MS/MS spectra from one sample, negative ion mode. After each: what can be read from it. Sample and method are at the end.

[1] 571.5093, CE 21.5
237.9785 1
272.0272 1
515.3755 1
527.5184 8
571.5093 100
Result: Losses from the precursor: CO2 to 527.5184. Best ion formula, uncertain: C38H67O3-. Confidence 0.74. It comes off at 21.3 min.

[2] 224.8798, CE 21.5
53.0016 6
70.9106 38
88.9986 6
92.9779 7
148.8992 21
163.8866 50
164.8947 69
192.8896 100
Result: Reads as inorganic or metal-containing ion. Confidence 0.80. It comes off at 21.3 min.

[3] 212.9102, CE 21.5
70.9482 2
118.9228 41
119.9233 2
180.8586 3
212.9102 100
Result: Reads as inorganic or metal-containing ion. Confidence 0.80. It comes off at 21.3 min.

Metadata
Species: Solanum lycopersicum
Mass spectrometer: Thermo Q Exactive Plus Orbitrap
Study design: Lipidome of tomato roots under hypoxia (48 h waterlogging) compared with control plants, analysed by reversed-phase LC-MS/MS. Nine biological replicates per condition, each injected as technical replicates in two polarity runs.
Material: roots
Strain: Moneymaker
Treatment: hypoxia (48 h waterlogging)
Extract: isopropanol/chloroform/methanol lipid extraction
Method: C30 reversed phase, negative mode
Project: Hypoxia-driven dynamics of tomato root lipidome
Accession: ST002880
